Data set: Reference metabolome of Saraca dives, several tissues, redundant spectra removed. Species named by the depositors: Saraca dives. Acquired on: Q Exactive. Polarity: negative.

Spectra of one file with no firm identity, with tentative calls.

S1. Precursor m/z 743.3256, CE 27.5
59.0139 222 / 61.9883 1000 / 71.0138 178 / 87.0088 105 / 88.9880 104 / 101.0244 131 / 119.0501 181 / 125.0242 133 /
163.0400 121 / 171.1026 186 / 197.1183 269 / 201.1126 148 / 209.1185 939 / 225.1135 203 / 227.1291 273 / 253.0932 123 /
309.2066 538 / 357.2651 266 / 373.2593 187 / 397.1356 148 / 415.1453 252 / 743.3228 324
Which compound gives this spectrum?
Small ions: 171.1026 C9H15O3-, 125.0242 C6H5O3-, 101.0244 C4H5O3-, 87.0088 C3H3O3-, 71.0138 C3H3O2-, 59.0139 C2H3O2-. Tentative formulas, best first: C34H51N2O16- (score 0.23, explains 96%).

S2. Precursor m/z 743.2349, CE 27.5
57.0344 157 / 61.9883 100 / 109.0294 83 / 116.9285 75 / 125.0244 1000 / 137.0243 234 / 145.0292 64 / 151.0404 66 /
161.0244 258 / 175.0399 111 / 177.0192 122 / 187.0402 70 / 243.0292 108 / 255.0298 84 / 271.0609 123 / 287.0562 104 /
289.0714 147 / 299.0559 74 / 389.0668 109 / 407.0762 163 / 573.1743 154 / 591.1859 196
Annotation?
Best ion formula, uncertain: C40H39O14-.
Annotated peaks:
  57.0344 C3H5O-
  109.0294 C6H5O2-
  125.0244 C6H5O3-
  137.0243 C7H5O3-
  145.0292 C9H5O2-
  151.0404 C8H7O3-
  161.0244 C9H5O3-
  175.0399 C10H7O3-
  177.0192 C9H5O4-
  187.0402 C11H7O3-
  271.0609 C15H11O5-
  287.0562 C15H11O6-
  289.0714 C15H13O6-
  299.0559 C16H11O6-
  389.0668 C22H13O7-

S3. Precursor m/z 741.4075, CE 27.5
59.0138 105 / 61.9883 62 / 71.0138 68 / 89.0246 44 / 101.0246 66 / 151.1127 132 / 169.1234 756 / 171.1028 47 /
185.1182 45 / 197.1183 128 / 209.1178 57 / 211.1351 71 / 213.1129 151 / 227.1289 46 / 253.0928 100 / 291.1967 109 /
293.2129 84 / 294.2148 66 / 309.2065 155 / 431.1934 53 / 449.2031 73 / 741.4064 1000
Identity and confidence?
Ion C38H61O14-, likely [M-H]- of C38H62O14; structure open.
Annotated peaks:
  59.0138 C2H3O2-
  71.0138 C3H3O2-
  89.0246 C3H5O3-
  101.0246 C4H5O3-
  151.1127 C10H15O-
  169.1234 C10H17O2-
  171.1028 C9H15O3-
  185.1182 C10H17O3-
  197.1183 C11H17O3-
  209.1178 C12H17O3-
  211.1351 C12H19O3-
  213.1129 C11H17O4-
  227.1289 C12H19O4-
  253.0928 C9H17O8-
  291.1967 C18H27O3-
  293.2129 C18H29O3-
  309.2065 C18H29O4-
  431.1934 C20H31O10-
  449.2031 C20H33O11-
  741.4064 precursor

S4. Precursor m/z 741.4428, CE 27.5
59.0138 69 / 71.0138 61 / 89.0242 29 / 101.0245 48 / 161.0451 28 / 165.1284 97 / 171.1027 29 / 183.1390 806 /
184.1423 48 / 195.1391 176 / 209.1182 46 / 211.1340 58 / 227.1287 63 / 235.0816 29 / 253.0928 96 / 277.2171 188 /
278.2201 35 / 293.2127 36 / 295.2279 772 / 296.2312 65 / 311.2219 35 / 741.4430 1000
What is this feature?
Small ions: 165.1284 C11H17O-, 101.0245 C4H5O3-, 71.0138 C3H3O2-, 59.0138 C2H3O2-.

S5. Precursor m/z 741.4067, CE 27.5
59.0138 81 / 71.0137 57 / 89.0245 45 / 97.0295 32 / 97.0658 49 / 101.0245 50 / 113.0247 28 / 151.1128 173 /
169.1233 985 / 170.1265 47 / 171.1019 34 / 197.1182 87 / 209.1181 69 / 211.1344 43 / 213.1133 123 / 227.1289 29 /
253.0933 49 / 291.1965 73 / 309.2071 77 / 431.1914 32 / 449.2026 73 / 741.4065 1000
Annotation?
Ion C38H61O14-, likely [M-H]- of C38H62O14; structure open.
Annotated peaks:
  59.0138 C2H3O2-
  71.0137 C3H3O2-
  89.0245 C3H5O3-
  97.0658 C6H9O-
  101.0245 C4H5O3-
  151.1128 C10H15O-
  169.1233 C10H17O2-
  197.1182 C11H17O3-
  209.1181 C12H17O3-
  211.1344 C12H19O3-
  213.1133 C11H17O4-
  253.0933 C9H17O8-
  291.1965 C18H27O3-
  309.2071 C18H29O4-
  449.2026 C20H33O11-
  741.4065 precursor

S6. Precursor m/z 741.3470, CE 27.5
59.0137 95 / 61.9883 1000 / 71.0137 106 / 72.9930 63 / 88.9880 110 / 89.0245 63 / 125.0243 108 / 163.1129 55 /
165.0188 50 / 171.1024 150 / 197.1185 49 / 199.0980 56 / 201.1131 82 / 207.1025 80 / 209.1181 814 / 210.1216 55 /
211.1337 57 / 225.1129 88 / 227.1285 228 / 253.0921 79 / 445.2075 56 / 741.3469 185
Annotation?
Small ions: 163.1129 C11H15O-, 125.0243 C6H5O3-, 89.0245 C3H5O3-, 72.9930 C2HO3-, 71.0137 C3H3O2-, 59.0137 C2H3O2-.

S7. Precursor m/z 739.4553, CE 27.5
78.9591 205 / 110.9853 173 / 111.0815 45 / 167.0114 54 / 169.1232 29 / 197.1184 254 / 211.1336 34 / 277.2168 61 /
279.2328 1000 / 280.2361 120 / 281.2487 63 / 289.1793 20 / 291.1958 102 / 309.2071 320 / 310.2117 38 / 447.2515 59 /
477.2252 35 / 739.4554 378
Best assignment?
Best ion formula, uncertain: C40H68O10P-.
Annotated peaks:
  78.9591 O3P-
  110.9853 CH4O4P-
  111.0815 C7H11O-
  167.0114 C4H8O5P-
  197.1184 C11H17O3-
  277.2168 C18H29O2-
  279.2328 C18H31O2-
  281.2487 C18H33O2-
  309.2071 C18H29O4-
  447.2515 C22H40O7P-
  739.4554 precursor

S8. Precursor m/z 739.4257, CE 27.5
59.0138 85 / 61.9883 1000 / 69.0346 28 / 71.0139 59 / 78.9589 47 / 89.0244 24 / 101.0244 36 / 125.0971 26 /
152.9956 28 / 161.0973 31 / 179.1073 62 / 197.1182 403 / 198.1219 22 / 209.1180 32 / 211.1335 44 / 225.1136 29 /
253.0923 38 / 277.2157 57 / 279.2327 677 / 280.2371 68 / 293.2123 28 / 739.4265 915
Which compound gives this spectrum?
Small ions: 71.0139 C3H3O2-, 59.0138 C2H3O2-.

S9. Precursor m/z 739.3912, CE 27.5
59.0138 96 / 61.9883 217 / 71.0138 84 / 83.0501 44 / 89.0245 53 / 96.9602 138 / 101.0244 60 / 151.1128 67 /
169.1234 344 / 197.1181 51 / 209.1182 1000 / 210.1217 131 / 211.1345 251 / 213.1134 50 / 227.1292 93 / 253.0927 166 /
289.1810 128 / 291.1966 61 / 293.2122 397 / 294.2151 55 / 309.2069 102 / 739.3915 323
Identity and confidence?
Small ions: 169.1234 C10H17O2-, 151.1128 C10H15O-, 101.0244 C4H5O3-, 89.0245 C3H5O3-, 71.0138 C3H3O2-, 59.0138 C2H3O2-.

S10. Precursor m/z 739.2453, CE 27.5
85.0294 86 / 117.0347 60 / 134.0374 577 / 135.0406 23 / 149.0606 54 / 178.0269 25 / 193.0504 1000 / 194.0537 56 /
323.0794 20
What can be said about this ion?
[M-H]- of C34H44O18; a weak lead is COc1cc(C=CC(=O)OC(C)(C)C(OC2OC(CO)C(O)C(O)C2O)C(=O)OCc2ccc(OC3OC(CO)C(O)C(O)C3O)cc2)ccc1O or something close to it.
Annotated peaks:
  85.0294 C4H5O2-
  117.0347 C8H5O-
  134.0374 C8H6O2-•
  149.0606 C9H9O2-
  193.0504 C10H9O4-

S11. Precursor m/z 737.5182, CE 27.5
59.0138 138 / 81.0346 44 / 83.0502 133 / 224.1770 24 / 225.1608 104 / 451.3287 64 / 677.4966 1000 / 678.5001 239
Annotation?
Neutral losses: C2H4O2 to 677.4966. Small ions: 83.0502 C5H7O-, 59.0138 C2H3O2-.

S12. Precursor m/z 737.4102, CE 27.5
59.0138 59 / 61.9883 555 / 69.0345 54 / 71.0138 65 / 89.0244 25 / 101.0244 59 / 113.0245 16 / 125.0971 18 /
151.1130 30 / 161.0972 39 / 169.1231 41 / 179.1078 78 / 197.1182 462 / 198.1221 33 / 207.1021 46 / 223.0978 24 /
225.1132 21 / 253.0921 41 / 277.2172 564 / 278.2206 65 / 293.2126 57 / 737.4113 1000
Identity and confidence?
Best ion formula, uncertain: C39H61O13-.
Annotated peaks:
  59.0138 C2H3O2-
  69.0345 C4H5O-
  71.0138 C3H3O2-
  89.0244 C3H5O3-
  101.0244 C4H5O3-
  151.1130 C10H15O-
  161.0972 C11H13O-
  169.1231 C10H17O2-
  179.1078 C11H15O2-
  197.1182 C11H17O3-
  207.1021 C12H15O3-
  223.0978 C12H15O4-
  277.2172 C18H29O2-
  293.2126 C18H29O3-
  737.4113 precursor

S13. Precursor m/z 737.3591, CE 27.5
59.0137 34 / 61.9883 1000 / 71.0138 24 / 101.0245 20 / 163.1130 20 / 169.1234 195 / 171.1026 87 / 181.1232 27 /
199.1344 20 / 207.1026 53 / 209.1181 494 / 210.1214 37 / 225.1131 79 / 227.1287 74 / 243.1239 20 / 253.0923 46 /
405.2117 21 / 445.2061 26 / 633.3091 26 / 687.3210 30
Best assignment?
Small ions: 171.1026 C9H15O3-, 169.1234 C10H17O2-.

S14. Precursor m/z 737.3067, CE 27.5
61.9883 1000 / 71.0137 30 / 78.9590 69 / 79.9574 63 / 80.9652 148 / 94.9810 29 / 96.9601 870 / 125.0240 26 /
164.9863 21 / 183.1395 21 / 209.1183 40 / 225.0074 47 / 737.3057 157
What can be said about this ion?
Best ion formula, uncertain: C33H53O16S-.
Annotated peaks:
  80.9652 HO3S-
  96.9601 HO4S-
  209.1183 C12H17O3-
  225.0074 C6H9O7S-
  737.3057 precursor

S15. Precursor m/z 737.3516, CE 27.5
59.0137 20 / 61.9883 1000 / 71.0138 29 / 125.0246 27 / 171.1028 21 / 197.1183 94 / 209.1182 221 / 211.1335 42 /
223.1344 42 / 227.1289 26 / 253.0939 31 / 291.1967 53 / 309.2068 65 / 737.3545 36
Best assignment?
Tentative formulas, best first: C36H53N2O14- (score 0.11, explains 97%).

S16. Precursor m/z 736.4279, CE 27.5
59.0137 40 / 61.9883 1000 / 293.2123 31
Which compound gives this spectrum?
Best ion formula, uncertain: C39H62NO12-.
Annotated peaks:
  59.0137 C2H3O2-

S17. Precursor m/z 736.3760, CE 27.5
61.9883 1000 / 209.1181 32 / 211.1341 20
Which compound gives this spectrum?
Tentative formulas, best first: C47H50N3O5- (score 0.16, explains 95%).

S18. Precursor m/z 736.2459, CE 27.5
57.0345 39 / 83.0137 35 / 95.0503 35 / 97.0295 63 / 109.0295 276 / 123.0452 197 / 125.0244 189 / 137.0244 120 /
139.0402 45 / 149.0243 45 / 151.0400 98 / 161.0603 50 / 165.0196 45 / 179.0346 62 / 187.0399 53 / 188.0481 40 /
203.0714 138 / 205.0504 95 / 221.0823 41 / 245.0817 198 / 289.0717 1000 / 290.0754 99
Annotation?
Small ions: 125.0244 C6H5O3-, 123.0452 C7H7O2-, 109.0295 C6H5O2-, 97.0295 C5H5O2-.

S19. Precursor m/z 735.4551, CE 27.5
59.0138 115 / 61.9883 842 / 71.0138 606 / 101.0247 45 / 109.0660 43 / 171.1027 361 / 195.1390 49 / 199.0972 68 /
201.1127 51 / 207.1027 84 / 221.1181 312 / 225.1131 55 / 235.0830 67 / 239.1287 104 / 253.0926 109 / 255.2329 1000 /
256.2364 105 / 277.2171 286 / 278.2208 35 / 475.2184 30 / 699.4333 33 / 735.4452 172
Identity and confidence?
Small ions: 171.1027 C9H15O3-, 71.0138 C3H3O2-, 59.0138 C2H3O2-. Tentative formulas, best first: C38H63N4O10- (score 0.16, explains 96%).

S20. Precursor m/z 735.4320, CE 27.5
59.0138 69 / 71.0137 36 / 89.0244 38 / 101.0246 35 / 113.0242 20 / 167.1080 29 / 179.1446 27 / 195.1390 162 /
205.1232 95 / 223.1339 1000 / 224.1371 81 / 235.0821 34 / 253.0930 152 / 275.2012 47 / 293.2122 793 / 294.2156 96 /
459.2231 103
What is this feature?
Best ion formula, uncertain: C40H63O12-.
Annotated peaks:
  59.0138 C2H3O2-
  195.1390 C12H19O2-
  205.1232 C13H17O2-
  223.1339 C13H19O3-
  253.0930 C9H17O8-
  275.2012 C18H27O2-
  293.2122 C18H29O3-
  459.2231 C22H35O10-

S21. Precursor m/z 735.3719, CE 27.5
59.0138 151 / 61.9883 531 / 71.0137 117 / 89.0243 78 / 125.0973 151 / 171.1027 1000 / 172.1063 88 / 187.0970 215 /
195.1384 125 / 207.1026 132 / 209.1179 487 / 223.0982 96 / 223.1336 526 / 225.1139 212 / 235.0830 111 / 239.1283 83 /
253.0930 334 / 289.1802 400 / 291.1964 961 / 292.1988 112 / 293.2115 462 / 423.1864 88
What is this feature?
Small ions: 171.1027 C9H15O3-, 125.0973 C8H13O-, 89.0243 C3H5O3-, 71.0137 C3H3O2-, 59.0138 C2H3O2-.

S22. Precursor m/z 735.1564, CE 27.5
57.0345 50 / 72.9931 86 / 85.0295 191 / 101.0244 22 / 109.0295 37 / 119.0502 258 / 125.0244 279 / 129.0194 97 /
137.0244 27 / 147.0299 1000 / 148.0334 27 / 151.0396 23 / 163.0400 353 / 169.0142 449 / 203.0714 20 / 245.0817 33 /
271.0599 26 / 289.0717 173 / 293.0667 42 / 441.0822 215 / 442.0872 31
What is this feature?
Best ion formula, uncertain: C36H31O17-.
Annotated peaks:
  57.0345 C3H5O-
  72.9931 C2HO3-
  85.0295 C4H5O2-
  119.0502 C8H7O-
  125.0244 C6H5O3-
  129.0194 C5H5O4-
  147.0299 C5H7O5-
  163.0400 C9H7O3-
  169.0142 C7H5O5-
  289.0717 C15H13O6-
  293.0667 C14H13O7-
  441.0822 C22H17O10-
